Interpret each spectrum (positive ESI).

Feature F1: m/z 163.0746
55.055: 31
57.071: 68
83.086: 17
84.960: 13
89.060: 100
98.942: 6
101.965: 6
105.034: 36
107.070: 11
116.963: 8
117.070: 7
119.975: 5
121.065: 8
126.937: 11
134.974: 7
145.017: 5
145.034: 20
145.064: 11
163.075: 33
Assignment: The ion is C10H11O2+. Elutes at 85 s.

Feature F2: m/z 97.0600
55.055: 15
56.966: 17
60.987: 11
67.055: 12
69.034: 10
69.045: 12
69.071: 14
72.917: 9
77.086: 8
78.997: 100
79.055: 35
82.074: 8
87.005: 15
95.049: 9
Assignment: No confident match or formula. Elutes at 123 s.

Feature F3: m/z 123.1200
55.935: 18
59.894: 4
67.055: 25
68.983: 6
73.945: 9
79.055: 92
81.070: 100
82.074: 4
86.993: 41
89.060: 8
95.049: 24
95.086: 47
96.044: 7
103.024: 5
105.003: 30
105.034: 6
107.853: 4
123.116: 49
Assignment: No confident match or formula. Elutes at 123 s.

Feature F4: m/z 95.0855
53.902: 6
67.055: 78 C5H7+ (C2H4 lost)
68.050: 7
72.918: 7
79.981: 6
90.021: 8
93.070: 8
95.086: 100 precursor
Assignment: The ion is C7H11+. This scan alone may not settle the call. Elutes at 128 s.

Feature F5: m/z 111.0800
55.019: 7 C3H3O+ (C4H8 lost)
55.055: 29 C4H7+ (C3H4O lost)
67.055: 14 C5H7+ (C2H4O lost)
69.070: 100 C5H9+ (C2H2O lost)
83.050: 7 C5H7O+ (C2H4 lost)
83.086: 5 C6H11+ (CO lost)
88.004: 23
89.002: 7
91.054: 7
93.070: 24 C7H9+ (H2O lost)
95.050: 6 C6H7O+ (CH4 lost)
96.045: 33
97.010: 13
98.007: 5
111.080: 93 precursor
Assignment: C7H11O+; most likely C7H10O as [M+H]+. No structure assigned. Elutes at 194 s.
Chance of each structure for C7H10O [M+H]+: hepta-3,5-dien-2-one, CC=CC=CC(C)=O: 0.12; 4-methylhexa-3,5-dien-2-one, C=CC(C)=CC(C)=O: 0.06; not listed: 0.82

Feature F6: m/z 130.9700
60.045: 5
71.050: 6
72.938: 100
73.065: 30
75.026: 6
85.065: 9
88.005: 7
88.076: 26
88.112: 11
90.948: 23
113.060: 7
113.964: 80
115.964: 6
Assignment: Not annotated. Elutes at 230 s.

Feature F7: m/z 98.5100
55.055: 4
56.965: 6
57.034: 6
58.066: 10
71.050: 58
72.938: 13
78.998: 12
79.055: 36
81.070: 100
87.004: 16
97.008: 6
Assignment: Unassigned. Elutes at 323 s.

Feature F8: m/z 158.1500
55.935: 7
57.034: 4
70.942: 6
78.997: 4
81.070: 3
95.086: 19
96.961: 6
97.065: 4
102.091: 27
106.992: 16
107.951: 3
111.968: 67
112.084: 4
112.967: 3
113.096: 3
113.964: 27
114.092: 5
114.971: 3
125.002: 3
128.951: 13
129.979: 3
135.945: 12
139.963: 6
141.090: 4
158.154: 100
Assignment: No annotation. Elutes at 359 s.

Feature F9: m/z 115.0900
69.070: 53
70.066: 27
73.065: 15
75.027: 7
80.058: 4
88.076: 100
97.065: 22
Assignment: Not annotated. Elutes at 367 s.

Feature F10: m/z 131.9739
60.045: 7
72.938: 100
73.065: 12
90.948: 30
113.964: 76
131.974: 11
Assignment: Likely inorganic or metal-containing ion. Elutes at 411 s.

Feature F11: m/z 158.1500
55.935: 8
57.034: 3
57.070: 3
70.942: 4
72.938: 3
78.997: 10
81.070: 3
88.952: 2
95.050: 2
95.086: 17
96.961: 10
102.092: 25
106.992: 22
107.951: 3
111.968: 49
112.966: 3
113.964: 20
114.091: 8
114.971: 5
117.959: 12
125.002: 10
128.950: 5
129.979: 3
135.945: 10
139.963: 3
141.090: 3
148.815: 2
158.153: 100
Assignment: Unassigned. Elutes at 426 s.

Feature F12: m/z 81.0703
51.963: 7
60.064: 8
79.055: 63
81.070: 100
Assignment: The ion is C6H9+. Possibly formed in the source. Elutes at 480 s.

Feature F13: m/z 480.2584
72.919: 5
76.062: 5
90.024: 5
95.105: 5
107.049: 100 C7H7O+
113.938: 6
141.057: 6
189.127: 30 C13H17O+
250.756: 6
283.170: 10 C19H23O2+ (C6H15NO6 lost)
322.715: 7
Assignment: [M+NH4]+ of C25H34O8; a weak lead is OCC1OC(OC(CCCCc2ccc(O)cc2)CCc2ccc(O)cc2)C(O)C(O)C1O or something close to it. Elutes at 483 s.
Chance of each structure for C25H34O8 [M+NH4]+: OCC1OC(OC(CCCCc2ccc(O)cc2)CCc2ccc(O)cc2)C(O)C(O)C1O: 0.67; OCC1OC(Oc2ccc(CCCCC(O)CCc3ccc(O)cc3)cc2)C(O)C(O)C1O: 0.03; not listed: 0.30

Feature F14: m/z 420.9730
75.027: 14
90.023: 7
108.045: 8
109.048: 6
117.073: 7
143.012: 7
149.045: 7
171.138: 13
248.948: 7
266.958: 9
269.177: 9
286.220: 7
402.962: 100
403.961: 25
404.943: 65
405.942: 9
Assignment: Likely inorganic or metal-containing ion. Elutes at 486 s.

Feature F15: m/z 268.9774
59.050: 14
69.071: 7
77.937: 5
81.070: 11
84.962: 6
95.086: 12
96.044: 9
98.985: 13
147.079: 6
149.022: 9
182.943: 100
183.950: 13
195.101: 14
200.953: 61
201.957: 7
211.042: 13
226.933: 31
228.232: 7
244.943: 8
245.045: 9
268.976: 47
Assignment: Fragments with one fitting formula: 59.050 C3H7O+. Elutes at 492 s.

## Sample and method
The study covers: Bacteria, Fungi
Instrument: Q Exactive Plus
Material: building material coupon swab
Setting: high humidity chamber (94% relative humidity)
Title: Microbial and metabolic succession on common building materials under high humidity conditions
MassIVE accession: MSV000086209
